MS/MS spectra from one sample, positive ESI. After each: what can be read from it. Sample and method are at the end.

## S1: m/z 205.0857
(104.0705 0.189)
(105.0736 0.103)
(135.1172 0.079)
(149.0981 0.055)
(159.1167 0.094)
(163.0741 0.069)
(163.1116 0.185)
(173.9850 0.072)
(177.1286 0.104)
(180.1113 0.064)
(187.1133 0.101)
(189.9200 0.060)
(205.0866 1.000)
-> Best ion formula, uncertain: C12H13O3+. This scan alone may not settle the call. Retention time: 31.6 min.

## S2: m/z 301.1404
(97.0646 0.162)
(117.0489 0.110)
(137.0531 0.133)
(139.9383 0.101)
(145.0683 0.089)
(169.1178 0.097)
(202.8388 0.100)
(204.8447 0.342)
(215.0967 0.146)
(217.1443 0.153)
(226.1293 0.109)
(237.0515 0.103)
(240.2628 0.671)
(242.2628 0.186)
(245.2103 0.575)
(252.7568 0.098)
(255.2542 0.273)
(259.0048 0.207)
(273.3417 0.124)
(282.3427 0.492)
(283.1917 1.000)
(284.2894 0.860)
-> Best ion formula, uncertain: C16H22NaO4+. This scan alone may not settle the call. Much of the strong signal is not assigned to this ion. Retention time: 29.7 min.

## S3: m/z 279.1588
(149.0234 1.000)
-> Ion C16H23O4+, likely [M+H]+ of C16H22O4; structure open. Class: Benzene and substituted derivatives. Retention time: 30.3 min.
Possible structures for C16H22O4 [M+H]+ (probability): Dibutyl phthalate, CCCCOC(=O)c1ccccc1C(=O)OCCCC: 27% | Diisobutyl phthalate, CC(C)COC(=O)c1ccccc1C(=O)OCC(C)C: 7% | Octyl hydrogen phthalate, CCCCCCCCOC(=O)c1ccccc1C(=O)O: 7% | MEHP, CCCCC(CC)COC(=O)c1ccccc1C(=O)O: 5% | not listed: 54%
Assigned peaks: 149.0234: C8H5O3+

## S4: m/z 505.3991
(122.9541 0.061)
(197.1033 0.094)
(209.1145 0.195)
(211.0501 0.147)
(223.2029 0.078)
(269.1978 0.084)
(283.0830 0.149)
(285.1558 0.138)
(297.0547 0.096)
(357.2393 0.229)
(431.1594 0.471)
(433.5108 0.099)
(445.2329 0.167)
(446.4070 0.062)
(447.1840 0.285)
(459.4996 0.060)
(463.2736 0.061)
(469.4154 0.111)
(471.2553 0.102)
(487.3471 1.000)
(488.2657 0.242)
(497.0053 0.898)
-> Best ion formula, uncertain: C30H53N2O4+. This scan alone may not settle the call. Much of the strong signal is not assigned to this ion. Retention time: 32.2 min.

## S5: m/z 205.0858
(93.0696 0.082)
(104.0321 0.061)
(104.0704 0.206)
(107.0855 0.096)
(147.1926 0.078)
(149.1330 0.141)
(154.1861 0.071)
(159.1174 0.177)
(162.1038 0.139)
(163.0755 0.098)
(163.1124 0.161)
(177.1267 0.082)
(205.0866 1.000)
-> Composition C12H13O3+; not identified further. This scan alone may not settle the call. Retention time: 29.2 min.

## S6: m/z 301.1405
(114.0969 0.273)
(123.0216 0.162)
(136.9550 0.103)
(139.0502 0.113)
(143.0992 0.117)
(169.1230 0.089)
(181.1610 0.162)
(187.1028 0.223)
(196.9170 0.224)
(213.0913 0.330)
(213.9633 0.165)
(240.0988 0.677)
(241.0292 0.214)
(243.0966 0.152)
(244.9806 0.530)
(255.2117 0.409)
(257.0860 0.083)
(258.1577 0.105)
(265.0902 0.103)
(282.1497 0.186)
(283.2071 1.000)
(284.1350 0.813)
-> Best ion formula, uncertain: C16H22NaO4+. This scan alone may not settle the call. Much of the strong signal is not assigned to this ion. Retention time: 31.0 min.

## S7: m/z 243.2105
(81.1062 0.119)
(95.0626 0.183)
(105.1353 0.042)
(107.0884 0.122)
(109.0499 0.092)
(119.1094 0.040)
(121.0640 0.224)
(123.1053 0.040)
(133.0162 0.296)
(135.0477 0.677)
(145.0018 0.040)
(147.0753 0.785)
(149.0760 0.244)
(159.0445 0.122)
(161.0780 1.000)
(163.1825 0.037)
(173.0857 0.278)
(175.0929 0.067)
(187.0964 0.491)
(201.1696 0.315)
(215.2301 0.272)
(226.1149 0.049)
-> Composition C18H27+; not identified further. This scan alone may not settle the call. Much of the strong signal is not assigned to this ion. Retention time: 28.8 min.

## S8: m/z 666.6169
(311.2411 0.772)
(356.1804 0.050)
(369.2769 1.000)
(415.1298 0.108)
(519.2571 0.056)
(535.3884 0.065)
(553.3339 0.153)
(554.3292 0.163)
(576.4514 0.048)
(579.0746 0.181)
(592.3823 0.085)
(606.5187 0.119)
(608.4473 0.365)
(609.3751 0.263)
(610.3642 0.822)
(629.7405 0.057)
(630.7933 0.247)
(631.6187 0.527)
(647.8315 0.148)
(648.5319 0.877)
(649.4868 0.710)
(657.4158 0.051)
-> Best ion formula, uncertain: C45H80NO2+. This scan alone may not settle the call. Much of the strong signal is not assigned to this ion. Retention time: 29.4 min.

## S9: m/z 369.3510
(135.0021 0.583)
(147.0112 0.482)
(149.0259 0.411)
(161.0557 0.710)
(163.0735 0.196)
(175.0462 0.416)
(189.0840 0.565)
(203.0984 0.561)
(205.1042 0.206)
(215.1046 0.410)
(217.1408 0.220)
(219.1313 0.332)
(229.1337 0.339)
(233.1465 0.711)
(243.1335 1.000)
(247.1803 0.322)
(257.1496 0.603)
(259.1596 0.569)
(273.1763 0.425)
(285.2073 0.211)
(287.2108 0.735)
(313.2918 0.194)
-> Composition C27H45+; not identified further. This scan alone may not settle the call. Much of the strong signal is not assigned to this ion. Retention time: 29.7 min.

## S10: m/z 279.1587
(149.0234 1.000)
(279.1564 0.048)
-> Ion C16H23O4+, likely [M+H]+ of C16H22O4; structure open. This scan alone may not settle the call. Retention time: 31.0 min.
Possible structures for C16H22O4 [M+H]+ (probability): Dibutyl phthalate, CCCCOC(=O)c1ccccc1C(=O)OCCCC: 25% | Diisobutyl phthalate, CC(C)COC(=O)c1ccccc1C(=O)OCC(C)C: 6% | Octyl hydrogen phthalate, CCCCCCCCOC(=O)c1ccccc1C(=O)O: 5% | not listed: 64%
Assigned peaks: 149.0234: C8H5O3+ | 279.1564: C16H23O4+ (precursor)

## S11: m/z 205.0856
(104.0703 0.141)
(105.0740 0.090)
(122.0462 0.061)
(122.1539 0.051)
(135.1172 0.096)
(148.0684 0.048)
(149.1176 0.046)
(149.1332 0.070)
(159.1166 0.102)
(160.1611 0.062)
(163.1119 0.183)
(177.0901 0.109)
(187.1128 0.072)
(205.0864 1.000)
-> Best ion formula, uncertain: C12H13O3+. This scan alone may not settle the call. Retention time: 31.0 min.

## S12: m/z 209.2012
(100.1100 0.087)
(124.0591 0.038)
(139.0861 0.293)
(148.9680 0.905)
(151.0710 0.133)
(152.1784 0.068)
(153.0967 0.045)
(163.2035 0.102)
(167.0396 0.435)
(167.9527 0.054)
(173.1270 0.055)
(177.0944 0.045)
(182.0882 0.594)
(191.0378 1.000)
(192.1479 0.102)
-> Composition C13H25N2+; not identified further. This scan alone may not settle the call. Much of the strong signal is not assigned to this ion. Retention time: 29.9 min.

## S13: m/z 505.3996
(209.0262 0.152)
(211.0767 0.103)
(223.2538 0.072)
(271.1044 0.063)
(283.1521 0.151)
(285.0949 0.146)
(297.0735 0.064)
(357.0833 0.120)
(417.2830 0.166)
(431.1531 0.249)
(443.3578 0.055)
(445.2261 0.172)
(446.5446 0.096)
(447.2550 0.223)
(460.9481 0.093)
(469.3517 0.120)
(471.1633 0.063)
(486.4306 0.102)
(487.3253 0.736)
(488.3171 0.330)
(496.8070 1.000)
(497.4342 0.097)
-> Best ion formula, uncertain: C30H53N2O4+. This scan alone may not settle the call. Much of the strong signal is not assigned to this ion. Retention time: 31.1 min.

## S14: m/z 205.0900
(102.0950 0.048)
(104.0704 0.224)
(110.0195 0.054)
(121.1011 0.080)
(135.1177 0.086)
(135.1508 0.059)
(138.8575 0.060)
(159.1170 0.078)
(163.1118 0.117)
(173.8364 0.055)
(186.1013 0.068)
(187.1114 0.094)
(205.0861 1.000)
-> No annotation. Retention time: 32.2 min.

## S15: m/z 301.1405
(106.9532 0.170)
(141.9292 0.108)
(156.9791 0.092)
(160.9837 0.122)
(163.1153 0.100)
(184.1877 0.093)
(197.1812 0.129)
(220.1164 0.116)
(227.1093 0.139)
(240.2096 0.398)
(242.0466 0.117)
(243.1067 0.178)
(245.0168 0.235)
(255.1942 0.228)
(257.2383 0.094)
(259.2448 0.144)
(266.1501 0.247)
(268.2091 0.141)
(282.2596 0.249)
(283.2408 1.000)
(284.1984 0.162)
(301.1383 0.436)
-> Best ion formula, uncertain: C16H22NaO4+. This scan alone may not settle the call. Much of the strong signal is not assigned to this ion. Retention time: 32.2 min.

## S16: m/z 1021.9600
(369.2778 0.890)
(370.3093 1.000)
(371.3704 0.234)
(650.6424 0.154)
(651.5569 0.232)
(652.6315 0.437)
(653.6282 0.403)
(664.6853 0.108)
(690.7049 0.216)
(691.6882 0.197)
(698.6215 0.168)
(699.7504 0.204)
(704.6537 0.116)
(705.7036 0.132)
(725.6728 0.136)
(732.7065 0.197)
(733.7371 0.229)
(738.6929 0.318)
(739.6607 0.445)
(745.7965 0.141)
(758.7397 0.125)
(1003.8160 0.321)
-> Best ion formula, uncertain: C72H123O2+. What was isolated is the M+2 isotope of that ion. Retention time: 28.8 min.

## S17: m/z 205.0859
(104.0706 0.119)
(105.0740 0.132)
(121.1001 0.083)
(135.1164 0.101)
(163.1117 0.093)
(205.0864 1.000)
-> Best ion formula, uncertain: C12H13O3+. This scan alone may not settle the call. Retention time: 32.6 min.

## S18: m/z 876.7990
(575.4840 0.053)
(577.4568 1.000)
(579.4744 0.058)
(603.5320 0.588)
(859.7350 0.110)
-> Best ion formula, uncertain: C55H106NO6+. This scan alone may not settle the call. Much of the strong signal is not assigned to this ion. Retention time: 29.4 min.

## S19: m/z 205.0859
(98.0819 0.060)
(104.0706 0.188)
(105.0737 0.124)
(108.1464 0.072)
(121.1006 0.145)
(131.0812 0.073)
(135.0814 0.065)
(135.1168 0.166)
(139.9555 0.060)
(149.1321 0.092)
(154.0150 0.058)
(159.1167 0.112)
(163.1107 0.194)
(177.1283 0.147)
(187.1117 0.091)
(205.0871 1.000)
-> Composition C12H13O3+; not identified further. This scan alone may not settle the call. Retention time: 29.9 min.

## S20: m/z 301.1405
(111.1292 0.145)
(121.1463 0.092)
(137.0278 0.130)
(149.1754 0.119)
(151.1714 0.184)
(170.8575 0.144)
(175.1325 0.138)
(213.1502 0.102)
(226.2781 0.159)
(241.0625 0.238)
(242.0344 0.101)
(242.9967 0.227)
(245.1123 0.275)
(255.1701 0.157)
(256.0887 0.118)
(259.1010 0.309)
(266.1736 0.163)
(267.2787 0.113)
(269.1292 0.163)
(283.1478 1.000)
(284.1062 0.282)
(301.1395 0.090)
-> Best ion formula, uncertain: C16H22NaO4+. This scan alone may not settle the call. Much of the strong signal is not assigned to this ion. Retention time: 29.0 min.

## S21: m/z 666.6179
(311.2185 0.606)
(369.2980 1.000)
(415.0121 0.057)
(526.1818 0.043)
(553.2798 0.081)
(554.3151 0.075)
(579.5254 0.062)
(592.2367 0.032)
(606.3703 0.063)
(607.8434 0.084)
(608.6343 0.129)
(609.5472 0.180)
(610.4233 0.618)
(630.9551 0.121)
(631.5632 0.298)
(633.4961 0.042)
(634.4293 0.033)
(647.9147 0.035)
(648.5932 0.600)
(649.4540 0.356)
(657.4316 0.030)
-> Best ion formula, uncertain: C45H80NO2+. This scan alone may not settle the call. Much of the strong signal is not assigned to this ion. Retention time: 29.0 min.

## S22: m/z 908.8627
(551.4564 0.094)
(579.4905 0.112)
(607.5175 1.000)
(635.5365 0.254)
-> Composition C57H114NO6+; not identified further. This scan alone may not settle the call. Much of the strong signal is not assigned to this ion. Retention time: 29.3 min.

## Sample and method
Instrument: LTQ Velos ETD
Sample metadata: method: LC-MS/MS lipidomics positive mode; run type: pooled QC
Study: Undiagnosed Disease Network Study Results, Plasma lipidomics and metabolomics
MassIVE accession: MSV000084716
